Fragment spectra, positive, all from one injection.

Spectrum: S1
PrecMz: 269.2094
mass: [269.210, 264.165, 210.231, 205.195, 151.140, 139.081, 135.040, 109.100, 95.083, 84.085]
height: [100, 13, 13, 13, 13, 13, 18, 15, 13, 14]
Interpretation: Ion formula probably C14H30NaO3+. This ion alone may not settle the call. Observed at 255 s.

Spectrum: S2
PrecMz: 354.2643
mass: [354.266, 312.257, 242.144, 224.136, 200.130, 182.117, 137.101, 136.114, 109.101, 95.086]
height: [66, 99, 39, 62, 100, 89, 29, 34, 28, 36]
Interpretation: Ion formula C20H36NO4+; adduct and structure open. Observed at 257 s.

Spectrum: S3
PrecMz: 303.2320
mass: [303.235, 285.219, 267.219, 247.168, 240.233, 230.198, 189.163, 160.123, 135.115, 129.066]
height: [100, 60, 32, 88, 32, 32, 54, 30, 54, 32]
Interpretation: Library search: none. No confident formula. Neutral losses: C4H8 to 247.168. Observed at 259 s.

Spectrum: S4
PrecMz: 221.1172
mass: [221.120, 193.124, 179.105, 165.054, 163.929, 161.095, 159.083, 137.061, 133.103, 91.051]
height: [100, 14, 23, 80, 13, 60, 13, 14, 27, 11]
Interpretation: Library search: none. No confident formula. Neutral losses: C4H8 to 165.054, C2H4O2 to 161.095. Observed at 265 s.

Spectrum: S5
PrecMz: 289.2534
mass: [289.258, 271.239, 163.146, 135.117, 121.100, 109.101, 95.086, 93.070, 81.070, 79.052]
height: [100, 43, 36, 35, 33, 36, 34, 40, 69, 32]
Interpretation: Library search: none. No confident formula. Small ions: 135.117 C10H15+, 109.101 C8H13+, 95.086 C7H11+, 93.070 C7H9+, 81.070 C6H9+. Observed at 271 s.

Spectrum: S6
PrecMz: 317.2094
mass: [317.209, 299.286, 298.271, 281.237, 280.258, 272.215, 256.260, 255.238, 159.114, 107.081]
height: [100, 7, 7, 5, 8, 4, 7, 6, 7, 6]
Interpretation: Ion formula probably C18H30NaO3+. This ion alone may not settle the call. Observed at 275 s.

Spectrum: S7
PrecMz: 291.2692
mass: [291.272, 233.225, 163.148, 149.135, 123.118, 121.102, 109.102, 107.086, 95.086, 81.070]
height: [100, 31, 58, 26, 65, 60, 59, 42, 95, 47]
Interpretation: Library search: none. No confident formula. Small ions: 163.148 C12H19+, 109.102 C8H13+, 107.086 C8H11+, 95.086 C7H11+, 81.070 C6H9+. Observed at 279 s.

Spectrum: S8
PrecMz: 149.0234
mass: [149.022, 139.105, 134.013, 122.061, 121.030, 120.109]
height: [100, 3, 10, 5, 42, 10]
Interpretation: Ion formula C8H5O3+; adduct and structure open. This scan alone may not settle the call. Observed at 288 s.

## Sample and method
Species: Homo sapiens
MS platform: maXis
This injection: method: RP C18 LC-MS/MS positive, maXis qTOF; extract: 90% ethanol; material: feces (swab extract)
Title: AMG 500 antibiotics 09222016
Keywords: Fecal, American Gut, antibiotic
MassIVE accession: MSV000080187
